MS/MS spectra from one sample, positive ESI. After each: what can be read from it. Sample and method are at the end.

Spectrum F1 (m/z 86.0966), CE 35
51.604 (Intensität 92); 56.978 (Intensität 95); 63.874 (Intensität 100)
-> Best ion formula, uncertain: C5H12N+. May be an in-source fragment. Some main peaks are unassigned, so the spectrum may be mixed. Observed at 5.2 min.

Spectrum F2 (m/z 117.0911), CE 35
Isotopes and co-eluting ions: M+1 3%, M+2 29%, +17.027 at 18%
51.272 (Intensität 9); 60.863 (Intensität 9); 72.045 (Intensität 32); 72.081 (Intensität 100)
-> Best ion formula, uncertain: C6H13O2+. May be an in-source fragment. Some main peaks are unassigned, so the spectrum may be mixed. Observed at 5.2 min.

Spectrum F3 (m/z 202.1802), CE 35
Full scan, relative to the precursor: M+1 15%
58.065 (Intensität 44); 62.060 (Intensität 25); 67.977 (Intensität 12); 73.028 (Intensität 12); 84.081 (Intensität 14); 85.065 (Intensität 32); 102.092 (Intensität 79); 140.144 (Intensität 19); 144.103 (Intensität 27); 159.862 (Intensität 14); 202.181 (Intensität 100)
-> [M+H]+ of C11H23NO2; best candidate, uncertain: 4-Hydroxy-1-(2-hydroxyethyl)-2,2,6,6-tetramethylpiperidine, CC1(C)CC(O)CC(C)(C)N1CCO. Estimated probability 0.55. Observed at 5.2 min.
Peak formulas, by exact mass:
  58.065 = C3H8N+
  62.060 = C2H8NO+
  73.028 = C3H5O2+
  84.081 = C5H10N+
  85.065 = C5H9O+
  102.092 = C5H12NO+
  140.144 = C9H18N+
  144.103 = C7H14NO2+
  202.181 = C11H24NO2+ precursor
Chance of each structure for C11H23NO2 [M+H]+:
  4-Hydroxy-1-(2-hydroxyethyl)-2,2,6,6-tetramethylpiperidine, CC1(C)CC(O)CC(C)(C)N1CCO, p=0.55
  1-(1-hydroxyethyl)-2,2,6,6-tetramethylpiperidin-4-ol, CC(O)N1C(C)(C)CC(O)CC1(C)C, p=0.05
  something else, p=0.40

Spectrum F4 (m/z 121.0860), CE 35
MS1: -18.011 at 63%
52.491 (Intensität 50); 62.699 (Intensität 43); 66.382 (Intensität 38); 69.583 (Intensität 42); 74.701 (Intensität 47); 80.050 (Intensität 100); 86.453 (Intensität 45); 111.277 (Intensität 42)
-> Composition C5H13O3+; not identified further. This scan alone may not settle the call. Some main peaks are unassigned, so the spectrum may be mixed. Observed at 5.2 min.

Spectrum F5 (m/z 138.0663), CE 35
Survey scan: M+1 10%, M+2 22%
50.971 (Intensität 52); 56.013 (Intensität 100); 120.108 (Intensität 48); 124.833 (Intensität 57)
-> Composition C6H8N3O+; not identified further. Some main peaks are unassigned, so the spectrum may be mixed. Observed at 5.2 min.

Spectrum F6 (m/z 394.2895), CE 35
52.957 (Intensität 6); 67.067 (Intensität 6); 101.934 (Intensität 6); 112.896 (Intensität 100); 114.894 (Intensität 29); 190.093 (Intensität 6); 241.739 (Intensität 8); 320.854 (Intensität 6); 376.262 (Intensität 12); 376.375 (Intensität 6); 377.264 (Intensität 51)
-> Best ion formula, uncertain: C21H37N4O3+. The selected precursor is its M+1 isotope peak. The spectrum may be mixed. Observed at 5.2 min.

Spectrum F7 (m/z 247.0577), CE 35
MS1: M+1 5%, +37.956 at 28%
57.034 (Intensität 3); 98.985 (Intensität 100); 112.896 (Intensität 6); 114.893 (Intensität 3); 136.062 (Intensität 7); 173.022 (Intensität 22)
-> Likely glycero-3-phospho-(1'-glycerol), O=P(O)(OCC(O)CO)OCC(O)CO (C6H15O8P, [M+H]+). Estimated probability 0.72. Observed at 5.3 min.
Peak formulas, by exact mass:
  98.985 = H4O4P+
  173.022 = C3H10O6P+
Chance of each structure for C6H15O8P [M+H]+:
  glycero-3-phospho-(1'-glycerol), O=P(O)(OCC(O)CO)OCC(O)CO, p=0.72
  O=P(O)(OCC(O)CO)OC(CO)CO, p=0.04
  something else, p=0.24

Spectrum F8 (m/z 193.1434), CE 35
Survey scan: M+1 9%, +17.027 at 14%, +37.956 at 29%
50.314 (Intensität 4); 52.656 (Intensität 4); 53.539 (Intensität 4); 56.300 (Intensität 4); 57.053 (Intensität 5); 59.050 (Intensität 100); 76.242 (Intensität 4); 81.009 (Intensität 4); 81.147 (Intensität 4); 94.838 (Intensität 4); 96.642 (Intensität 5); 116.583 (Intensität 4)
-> Composition C9H21O4+; not identified further. Estimated probability 0.96. Observed at 5.3 min.
Peak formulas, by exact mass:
  59.050 = C3H7O+

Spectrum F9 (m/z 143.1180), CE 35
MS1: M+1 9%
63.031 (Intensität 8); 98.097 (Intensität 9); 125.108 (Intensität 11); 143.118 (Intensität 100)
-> Composition C7H15N2O+; not identified further. Estimated probability 1.00. Observed at 5.3 min.
Peak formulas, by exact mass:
  98.097 = C6H12N+
  125.108 = C7H13N2+
  143.118 = C7H15N2O+ precursor
Chance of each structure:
  N-Methyllysine, CNCCCCC(N)C(=O)O as [M+H-H2O]+, p=0.30
  N-[(2S)-4,4-dimethylpyrrolidin-2-yl]formamide, CC1(C)CNC(NC=O)C1 as [M+H]+, p=0.07
  CCCCCC=NNC=O as [M+H]+ (in silico), p=0.05
  something else, p=0.58

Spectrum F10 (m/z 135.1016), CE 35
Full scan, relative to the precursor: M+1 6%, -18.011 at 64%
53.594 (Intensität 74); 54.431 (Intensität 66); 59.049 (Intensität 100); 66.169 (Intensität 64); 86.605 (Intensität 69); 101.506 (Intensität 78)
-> Composition C6H15O3+; not identified further. This scan alone may not settle the call. Some main peaks are unassigned, so the spectrum may be mixed. Observed at 5.3 min.

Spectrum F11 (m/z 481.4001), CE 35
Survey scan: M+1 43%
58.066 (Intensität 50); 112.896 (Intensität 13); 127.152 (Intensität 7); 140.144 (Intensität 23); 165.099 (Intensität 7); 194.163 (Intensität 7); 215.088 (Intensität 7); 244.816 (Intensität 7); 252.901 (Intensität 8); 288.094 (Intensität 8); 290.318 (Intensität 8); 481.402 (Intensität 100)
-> Ion C28H53N2O4+, likely [M+H]+ of C28H52N2O4; structure open. Likely class: Fatty Acyls. This scan alone may not settle the call. Estimated probability 0.91. Observed at 5.3 min.
Peak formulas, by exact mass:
  58.066 = C3H8N+
  140.144 = C9H18N+
  481.402 = C28H53N2O4+ precursor
Chance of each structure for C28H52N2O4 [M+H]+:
  Bis(2,2,6,6-tetramethyl-4-piperidyl)sebacate, CC1(C)CC(OC(=O)CCCCCCCCC(=O)OC2CC(C)(C)NC(C)(C)C2)CC(C)(C)N1, p=0.19
  CC1(C)CC(OC(=O)C(CCCCCCCC(=O)O)C2CC(C)(C)NC(C)(C)C2)CC(C)(C)N1, p=0.05
  CCCCCCCC(C(=O)OC1CC(C)(C)NC(C)(C)C1)C(=O)OC1CC(C)(C)NC(C)(C)C1, p=0.04
  something else, p=0.72

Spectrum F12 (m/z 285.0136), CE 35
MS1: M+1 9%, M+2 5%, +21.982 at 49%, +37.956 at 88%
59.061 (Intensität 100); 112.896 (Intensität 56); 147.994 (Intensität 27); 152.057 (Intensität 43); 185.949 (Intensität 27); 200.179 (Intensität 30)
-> Best ion formula, uncertain: C6H15KO8P+. This ion alone may not settle the call. Some main peaks are unassigned, so the spectrum may be mixed. Observed at 5.3 min.

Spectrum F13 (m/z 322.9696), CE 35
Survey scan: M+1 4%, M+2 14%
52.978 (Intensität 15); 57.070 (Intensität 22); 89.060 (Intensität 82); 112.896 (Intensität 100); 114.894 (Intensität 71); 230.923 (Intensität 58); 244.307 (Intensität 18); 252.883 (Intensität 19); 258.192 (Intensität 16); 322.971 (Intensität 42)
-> Reads as inorganic or metal-containing ion. Estimated probability 0.80. Observed at 5.3 min.

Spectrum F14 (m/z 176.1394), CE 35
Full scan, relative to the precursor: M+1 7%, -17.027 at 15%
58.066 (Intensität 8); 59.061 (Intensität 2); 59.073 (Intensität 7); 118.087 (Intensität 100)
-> Best ion formula, uncertain: C7H18N3O2+. Estimated probability 0.84. Observed at 5.3 min.
Peak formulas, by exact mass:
  58.066 = C3H8N+
  118.087 = C5H12NO2+

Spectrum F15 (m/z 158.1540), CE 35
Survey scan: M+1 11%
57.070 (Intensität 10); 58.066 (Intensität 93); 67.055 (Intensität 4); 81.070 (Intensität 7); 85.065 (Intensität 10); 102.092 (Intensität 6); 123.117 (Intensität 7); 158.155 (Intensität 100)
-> Likely 2,2,6,6-Tetramethyl-4-piperidinol, CC1(C)CC(O)CC(C)(C)N1 (C9H19NO, [M+H]+). Estimated probability 0.76. Observed at 5.3 min.
Peak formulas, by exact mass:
  57.070 = C4H9+
  58.066 = C3H8N+
  67.055 = C5H7+
  81.070 = C6H9+
  85.065 = C5H9O+
  102.092 = C5H12NO+
  123.117 = C9H15+
  158.155 = C9H20NO+ precursor
Chance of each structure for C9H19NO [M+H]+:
  2,2,6,6-Tetramethyl-4-piperidinol, CC1(C)CC(O)CC(C)(C)N1, p=0.76
  something else, p=0.24

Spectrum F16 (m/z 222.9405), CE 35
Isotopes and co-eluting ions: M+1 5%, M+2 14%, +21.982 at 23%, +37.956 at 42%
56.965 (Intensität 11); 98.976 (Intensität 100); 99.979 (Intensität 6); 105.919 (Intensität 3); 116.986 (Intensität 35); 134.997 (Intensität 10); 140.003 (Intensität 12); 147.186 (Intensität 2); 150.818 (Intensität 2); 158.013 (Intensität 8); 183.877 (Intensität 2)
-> Reads as inorganic or metal-containing ion. Estimated probability 0.80. Observed at 5.3 min.

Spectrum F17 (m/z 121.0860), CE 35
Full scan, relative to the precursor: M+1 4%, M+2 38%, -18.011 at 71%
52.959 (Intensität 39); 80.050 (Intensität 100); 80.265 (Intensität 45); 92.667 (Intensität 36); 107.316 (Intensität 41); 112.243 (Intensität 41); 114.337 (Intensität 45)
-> Composition C5H13O3+; not identified further. This scan alone may not settle the call. Some main peaks are unassigned, so the spectrum may be mixed. Observed at 5.3 min.

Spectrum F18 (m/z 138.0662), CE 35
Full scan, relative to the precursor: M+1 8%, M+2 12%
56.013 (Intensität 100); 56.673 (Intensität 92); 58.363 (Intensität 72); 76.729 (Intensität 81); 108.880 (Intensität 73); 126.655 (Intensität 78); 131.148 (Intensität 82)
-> Composition C6H8N3O+; not identified further. Some main peaks are unassigned, so the spectrum may be mixed. Observed at 5.3 min.

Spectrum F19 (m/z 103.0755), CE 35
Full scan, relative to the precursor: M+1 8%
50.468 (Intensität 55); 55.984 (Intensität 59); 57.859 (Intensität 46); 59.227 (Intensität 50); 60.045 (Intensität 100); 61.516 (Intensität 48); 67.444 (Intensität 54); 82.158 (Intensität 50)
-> Composition C5H11O2+; not identified further. This scan alone may not settle the call. Some main peaks are unassigned, so the spectrum may be mixed. Observed at 5.3 min.

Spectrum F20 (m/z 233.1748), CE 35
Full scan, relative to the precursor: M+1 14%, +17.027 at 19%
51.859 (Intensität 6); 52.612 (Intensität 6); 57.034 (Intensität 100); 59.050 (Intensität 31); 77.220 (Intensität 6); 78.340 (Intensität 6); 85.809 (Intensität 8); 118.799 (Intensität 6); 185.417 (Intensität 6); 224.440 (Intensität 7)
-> Composition C12H25O4+; not identified further. Estimated probability 0.99. Observed at 5.3 min.
Peak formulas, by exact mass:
  57.034 = C3H5O+
  59.050 = C3H7O+

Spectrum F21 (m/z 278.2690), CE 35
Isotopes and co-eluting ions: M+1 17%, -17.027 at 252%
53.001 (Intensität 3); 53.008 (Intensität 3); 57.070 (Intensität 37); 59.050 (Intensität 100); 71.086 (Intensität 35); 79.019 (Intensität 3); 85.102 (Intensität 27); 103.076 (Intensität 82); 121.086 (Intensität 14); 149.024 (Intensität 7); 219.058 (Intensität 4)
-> Tentatively 1-[2-(2-methoxyethoxy)ethoxy]decane, CCCCCCCCCCOCCOCCOC or a related isomer (C15H32O3, [M+NH4]+). Likely class: Organooxygen compounds. Estimated probability 0.52. Observed at 5.3 min.
Peak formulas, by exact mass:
  57.070 = C4H9+
  59.050 = C3H7O+
  71.086 = C5H11+
  85.102 = C6H13+
  103.076 = C5H11O2+
  121.086 = C5H13O3+
Chance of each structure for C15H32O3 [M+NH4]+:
  1-[2-(2-methoxyethoxy)ethoxy]decane, CCCCCCCCCCOCCOCCOC, p=0.52
  2-(1-decoxypropan-2-yloxy)ethanol, CCCCCCCCCCOCC(C)OCCO, p=0.04
  something else, p=0.44

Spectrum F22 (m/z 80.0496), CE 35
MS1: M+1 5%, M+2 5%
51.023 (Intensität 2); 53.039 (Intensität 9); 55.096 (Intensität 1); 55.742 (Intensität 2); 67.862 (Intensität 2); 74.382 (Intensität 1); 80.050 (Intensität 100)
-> Composition C5H6N+; not identified further. Estimated probability 0.99. Observed at 5.4 min.
Peak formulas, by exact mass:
  51.023 = C4H3+
  53.039 = C4H5+
  80.050 = C5H6N+ precursor

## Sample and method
Species: Vibrio cholerae
Instrument: Thermo Fusion Orbitrap
Method: hilic pos
Strain: N16961 background
Material: bacterial cells
Sample: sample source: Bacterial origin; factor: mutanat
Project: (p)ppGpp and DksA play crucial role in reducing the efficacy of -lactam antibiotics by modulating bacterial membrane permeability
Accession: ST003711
